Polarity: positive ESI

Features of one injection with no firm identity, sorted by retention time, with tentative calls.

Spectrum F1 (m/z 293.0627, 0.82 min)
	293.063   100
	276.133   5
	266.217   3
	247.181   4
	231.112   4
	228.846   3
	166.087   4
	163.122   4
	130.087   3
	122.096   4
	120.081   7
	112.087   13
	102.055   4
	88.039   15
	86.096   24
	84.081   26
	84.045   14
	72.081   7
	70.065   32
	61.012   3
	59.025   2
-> Fragments with one fitting formula: 102.055 C4H8NO2+, 88.039 C3H6NO2+, 86.096 C5H12N+, 84.081 C5H10N+, 84.045 C4H6NO+, 72.081 C4H10N+, 70.065 C4H8N+. Candidate ion formulas, none certain: C10H17N2O4S2+, score 0.10. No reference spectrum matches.

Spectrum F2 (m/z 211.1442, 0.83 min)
	211.144   100 "C11H19N2O2+ precursor"
	194.045   29
	193.134   8 "C11H17N2O+ (loss of H2O)"
	192.100   8
	175.122   13
	166.050   71
	165.055   33
	156.115   47
	151.040   8
	148.112   13 "C10H14N+ (loss of CH5NO2)"
	140.070   7 "C7H10NO2+ (loss of C4H9N)"
	137.060   11 "C8H9O2+ (loss of C3H10N2)"
	131.974   8
	124.076   24 "C7H10NO+ (loss of C4H9NO)"
	123.044   16 "C7H7O2+ (loss of C4H12N2)"
	120.081   11 "C8H10N+ (loss of C3H9NO2)"
	116.002   9
	113.964   16
	111.092   7 "C6H11N2+"
	97.991   8
	93.930   8
	89.042   7
	87.044   14 "C4H7O2+"
	86.097   26 "C5H12N+"
	84.960   9
	84.081   46 "C5H10N+"
	70.065   25 "C4H8N+"
	60.045   5 "C2H6NO+"
-> Tentative composition C11H19N2O2+. Confidence 0.82.

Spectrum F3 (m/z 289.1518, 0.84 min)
	289.153   75 "C14H22N2NaO3+ precursor"
	279.065   13
	266.910   9
	261.054   65
	244.118   13 "C12H17N2NaO2+•"
	237.909   13
	220.908   8
	217.066   10
	192.911   9
	173.129   7
	171.113   13 "C8H15N2O2+"
	159.077   10 "C6H11N2O3+"
	147.114   24
	143.118   68 "C7H15N2O+ (piece *CCC(=O)NCCCCN)"
	131.081   13 "C5H11N2O2+"
	130.087   26 "C6H12NO2+"
	129.102   13 "C6H13N2O+ (piece *CC(=O)NCCCCN)"
	127.039   7 "C6H7O3+"
	120.081   9 "C8H10N+"
	97.028   8 "C5H5O2+"
	90.977   9
	86.096   53 "C5H12N+"
	84.960   12
	84.081   57 "C5H10N+"
	74.060   9 "C3H8NO+"
	72.081   100 "C4H10N+ (piece *CCCCN)"
	70.066   26 "C4H8N+"
	55.055   7 "C4H7+"
-> Likely COc1cc(CCC(=O)NCCCCN)ccc1O (C14H22N2O3, [M+Na]+). This ion alone may not settle the call. Confidence 0.71.

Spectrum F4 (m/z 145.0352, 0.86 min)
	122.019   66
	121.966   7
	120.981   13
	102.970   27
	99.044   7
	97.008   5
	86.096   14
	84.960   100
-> Fragments with one fitting formula: 99.044 C5H7O2+. Formula: undetermined. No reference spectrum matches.

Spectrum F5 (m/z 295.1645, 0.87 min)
	295.166   5 "C15H23N2O4+ precursor"
	182.129   21
	182.081   5 "C9H12NO3+"
	164.093   4
	136.076   4 "C8H10NO+"
	130.086   5 "C6H12NO2+"
	120.081   7 "C8H10N+"
	114.066   10
	88.039   4 "C3H6NO2+"
	86.097   100 "C5H12N+"
	84.081   10 "C5H10N+"
	72.081   5 "C4H10N+"
	70.065   5 "C4H8N+"
	69.070   7 "C5H9+"
-> Likely H-Leu-Tyr-OH, CC(C)CC(N)C(=O)NC(Cc1ccc(O)cc1)C(=O)O or a close isomer (C15H22N2O4, [M+H]+). Confidence 0.83.
Chance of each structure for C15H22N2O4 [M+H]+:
  Ile-Tyr, CCC(C)C(N)C(=O)NC(Cc1ccc(O)cc1)C(=O)O: 0.27
  H-Leu-Tyr-OH, CC(C)CC(N)C(=O)NC(Cc1ccc(O)cc1)C(=O)O: 0.11
  other: 0.62

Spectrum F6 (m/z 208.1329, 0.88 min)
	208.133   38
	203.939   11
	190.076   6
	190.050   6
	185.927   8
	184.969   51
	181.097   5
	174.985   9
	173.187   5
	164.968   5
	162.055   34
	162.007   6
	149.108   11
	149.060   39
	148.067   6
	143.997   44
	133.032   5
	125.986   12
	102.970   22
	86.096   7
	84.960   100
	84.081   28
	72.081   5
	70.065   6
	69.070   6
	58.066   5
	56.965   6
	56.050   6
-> Tentative composition C12H18NO2+. A better scan would help confirm this. Some main peaks are unassigned, so the spectrum may be mixed.

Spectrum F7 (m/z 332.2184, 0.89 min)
	227.176   8 "C12H23N2O2+"
	199.180   22 "C11H23N2O+"
	187.108   17 "C8H15N2O3+"
	185.165   9 "C10H21N2O+"
	173.092   9 "C7H13N2O3+"
	155.082   8 "C7H11N2O2+"
	149.060   9 "C9H9O2+"
	132.102   17 "C6H14NO2+"
	114.067   5 "C4H8N3O+"
	102.055   9 "C4H8NO2+"
	86.096   100 "C5H12N+"
	84.081   15 "C5H10N+"
	84.045   9 "C4H6NO+"
	72.081   21 "C4H10N+"
	70.065   10 "C4H8N+"
-> C15H30N3O5+; most likely C15H29N3O5 as [M+H]+. No structure assigned. A better scan would help confirm this. Confidence 0.81.
Chance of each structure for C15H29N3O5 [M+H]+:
  Ile-Ile-Ser, CCC(C)C(N)C(=O)NC(C(=O)NC(CO)C(=O)O)C(C)CC: 0.08
  Ile-Leu-Ser, CCC(C)C(N)C(=O)NC(CC(C)C)C(=O)NC(CO)C(=O)O: 0.06
  Leu-Ile-Ser, CCC(C)C(NC(=O)C(N)CC(C)C)C(=O)NC(CO)C(=O)O: 0.05
  Leu-Leu-Ser, CC(C)CC(N)C(=O)NC(CC(C)C)C(=O)NC(CO)C(=O)O: 0.04
  other: 0.77

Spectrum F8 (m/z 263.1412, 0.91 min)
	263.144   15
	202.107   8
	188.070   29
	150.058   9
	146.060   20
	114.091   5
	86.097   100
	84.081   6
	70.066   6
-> C11H21N2O5+; most likely C11H20N2O5 as [M+H]+. No structure assigned. The selected precursor is its M+2 isotope peak. Confidence 0.72.

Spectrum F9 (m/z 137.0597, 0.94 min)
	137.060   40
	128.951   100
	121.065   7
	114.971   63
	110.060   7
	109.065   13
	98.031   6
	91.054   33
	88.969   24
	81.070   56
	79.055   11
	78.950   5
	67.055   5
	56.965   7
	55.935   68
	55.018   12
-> The ion is C8H9O2+.

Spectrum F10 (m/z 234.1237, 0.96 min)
	234.127   5
	228.962   7
	210.951   11
	190.134   100 "C11H16N3+ (loss of CO2)"
	146.096   8 "C10H12N+ (loss of C2H4N2O2)"
	131.974   11
	113.964   15
	108.081   31 "C7H10N+"
	96.081   22 "C6H10N+"
	95.060   68 "C5H7N2+"
	86.097   9 "C5H12N+"
	84.960   8
	84.081   7 "C5H10N+"
	74.060   8 "C3H8NO+"
-> Tentative composition C12H16N3O2+. Confidence 0.65.
Chance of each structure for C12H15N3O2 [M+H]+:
  Cc1ccc(C)n1C(Cc1cnc[nH]1)C(=O)O: 0.41
  Cc1cc(C(=O)O)c(C)n1CCc1cnc[nH]1: 0.09
  other: 0.50

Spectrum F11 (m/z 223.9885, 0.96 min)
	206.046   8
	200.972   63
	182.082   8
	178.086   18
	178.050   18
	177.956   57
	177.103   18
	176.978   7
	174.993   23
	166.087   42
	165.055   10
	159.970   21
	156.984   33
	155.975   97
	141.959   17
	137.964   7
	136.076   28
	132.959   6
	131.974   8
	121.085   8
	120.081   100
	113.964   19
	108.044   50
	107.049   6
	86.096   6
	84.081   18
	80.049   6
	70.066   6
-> Reads as inorganic or metal-containing ion. A better scan would help confirm this. Confidence 0.78.

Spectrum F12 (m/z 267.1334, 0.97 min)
	267.133   34 "C13H19N2O4+ precursor"
	251.147   6
	250.143   100
	221.128   7 "C12H17N2O2+ (loss of CH2O2)"
	209.128   15 "C11H17N2O2+ (loss of C2H2O2)"
	193.017   5
	179.071   30 "C10H11O3+ (loss of C3H8N2O)"
	166.087   50 "C9H12NO2+"
	137.060   50 "C8H9O2+"
	122.071   12
	120.081   40 "C8H10N+"
	113.964   4
	89.108   5 "C4H13N2+"
	86.097   15 "C5H12N+"
	84.960   6
	84.081   7 "C5H10N+"
	84.044   5 "C4H6NO+"
	74.060   94 "C3H8NO+"
	72.081   65 "C4H10N+"
	70.066   11 "C4H8N+"
	56.050   12 "C3H6N+"
-> Likely H-Thr-Phe-OH, CC(O)C(N)C(=O)NC(Cc1ccccc1)C(=O)O or a close isomer (C13H18N2O4, [M+H]+). Likely class: Carboxylic acids and derivatives. Confidence 0.80.
Chance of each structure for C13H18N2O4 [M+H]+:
  H-Thr-Phe-OH, CC(O)C(N)C(=O)NC(Cc1ccccc1)C(=O)O: 0.80
  other: 0.20

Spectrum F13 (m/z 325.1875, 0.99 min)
	325.187   48 "C15H25N4O4+ precursor"
	248.128   7 "C14H18NO3+ (loss of CH7N3O)"
	195.080   17
	166.061   100 "C7H8N3O2+"
	137.060   16 "C8H9O2+"
	130.098   4 "C5H12N3O+"
	130.087   5 "C6H12NO2+"
	124.043   4
	120.081   14 "C8H10N+"
	120.056   6 "C6H6N3+"
	116.071   7 "C5H10NO2+"
	113.071   8 "C5H9N2O+"
	110.072   5 "C5H8N3+"
	86.096   15 "C5H12N+"
	86.060   5 "C4H8NO+"
	84.081   28 "C5H10N+"
	84.045   7 "C4H6NO+"
	72.081   5 "C4H10N+"
	70.065   50 "C4H8N+"
-> Tentative composition C15H25N4O4+. This ion alone may not settle the call. Confidence 0.76.

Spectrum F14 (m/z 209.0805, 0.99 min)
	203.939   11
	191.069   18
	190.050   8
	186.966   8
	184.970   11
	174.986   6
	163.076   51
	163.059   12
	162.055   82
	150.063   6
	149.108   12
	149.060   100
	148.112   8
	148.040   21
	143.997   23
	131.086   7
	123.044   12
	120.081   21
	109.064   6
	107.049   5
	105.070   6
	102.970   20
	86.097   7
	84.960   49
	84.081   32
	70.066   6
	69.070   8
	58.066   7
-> Mass differences fit H2O to 191.069, CH2O2 to 163.076, C2H4O2 to 149.060. Fragments with one fitting formula: 131.086 C10H11+, 123.044 C7H7O2+, 105.070 C8H9+, 70.066 C4H8N+, 69.070 C5H9+, 58.066 C3H8N+. Formula: undetermined. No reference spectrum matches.

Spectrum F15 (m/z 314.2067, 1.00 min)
	314.207   100 "C15H28N3O4+ precursor"
	310.023   4
	292.013   6
	282.028   8
	270.190   4
	269.186   39 "C14H25N2O3+ (loss of CH3NO)"
	268.202   5 "C14H26N3O2+ (loss of CH2O2)"
	264.017   5
	251.176   13 "C14H23N2O2+ (loss of CH5NO2)"
	209.027   2
	201.123   5 "C9H17N2O3+"
	185.128   5 "C9H17N2O2+"
	173.129   5 "C8H17N2O2+"
	157.097   5 "C7H13N2O2+"
	156.077   4 "C6H10N3O2+"
	149.060   4 "C9H9O2+"
	130.086   7 "C6H12NO2+"
	116.071   3 "C5H10NO2+"
	114.091   2 "C6H12NO+"
	114.066   9 "C4H8N3O+"
	112.112   5 "C7H14N+"
	110.071   7 "C5H8N3+"
	86.096   9 "C5H12N+"
	84.960   6
	84.081   19 "C5H10N+"
	72.081   5 "C4H10N+"
	70.065   7 "C4H8N+"
	56.050   2 "C3H6N+"
-> Tentative composition C15H28N3O4+. Confidence 0.54.

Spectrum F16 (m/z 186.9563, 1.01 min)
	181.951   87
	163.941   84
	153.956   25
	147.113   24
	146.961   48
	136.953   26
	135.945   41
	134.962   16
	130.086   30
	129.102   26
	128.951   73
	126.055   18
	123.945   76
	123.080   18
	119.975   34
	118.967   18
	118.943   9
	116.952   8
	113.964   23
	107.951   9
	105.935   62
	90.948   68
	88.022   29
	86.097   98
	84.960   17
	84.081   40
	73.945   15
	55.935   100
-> Reads as inorganic or metal-containing ion. Confidence 0.80.

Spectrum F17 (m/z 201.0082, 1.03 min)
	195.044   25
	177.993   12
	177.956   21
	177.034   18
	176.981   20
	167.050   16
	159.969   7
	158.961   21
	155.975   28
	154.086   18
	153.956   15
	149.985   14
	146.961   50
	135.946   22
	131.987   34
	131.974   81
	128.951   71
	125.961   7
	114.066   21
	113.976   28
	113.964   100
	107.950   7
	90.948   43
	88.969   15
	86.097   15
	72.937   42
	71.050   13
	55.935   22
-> Reads as inorganic or metal-containing ion. Confidence 0.80.

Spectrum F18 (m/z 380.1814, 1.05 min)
	247.144   12 "C14H19N2O2+"
	219.150   58 "C13H19N2O+"
	120.081   100 "C8H10N+"
	86.097   13 "C5H12N+"
	84.081   9 "C5H10N+"
	72.081   40 "C4H10N+"
	70.066   14 "C4H8N+"
-> Tentatively Val-Phe-Asp, CC(C)C(N)C(=O)NC(Cc1ccccc1)C(=O)NC(CC(=O)O)C(=O)O or a related isomer (C18H25N3O6, [M+H]+). Likely class: Polypeptides. Confidence 0.63.
Chance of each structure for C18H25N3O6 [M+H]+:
  Val-Phe-Asp, CC(C)C(N)C(=O)NC(Cc1ccccc1)C(=O)NC(CC(=O)O)C(=O)O: 0.63
  other: 0.37

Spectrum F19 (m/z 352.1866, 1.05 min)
	249.162   9
	239.139   8 "C12H19N2O3+"
	235.108   15 "C12H15N2O3+"
	186.087   8 "C7H12N3O3+"
	184.852   6
	182.081   24 "C9H12NO3+"
	171.113   34 "C8H15N2O2+"
	168.077   13 "C7H10N3O2+"
	166.087   9 "C9H12NO2+"
	165.054   11
	143.118   89 "C7H15N2O+"
	140.082   12 "C6H10N3O+"
	136.076   40 "C8H10NO+"
	130.087   10 "C6H12NO2+"
	129.102   13 "C6H13N2O+"
	121.084   12
	120.081   76 "C8H10N+"
	113.072   8 "C5H9N2O+"
	110.071   7 "C5H8N3+"
	101.866   6
	86.097   48 "C5H12N+"
	84.081   41 "C5H10N+"
	84.044   27 "C4H6NO+"
	79.992   5
	74.060   10 "C3H8NO+"
	72.081   100 "C4H10N+"
	70.065   32 "C4H8N+"
-> Tentatively Ala-Val-Tyr, CC(N)C(=O)NC(C(=O)NC(Cc1ccc(O)cc1)C(=O)O)C(C)C or a related isomer (C17H25N3O5, [M+H]+). Confidence 0.51.
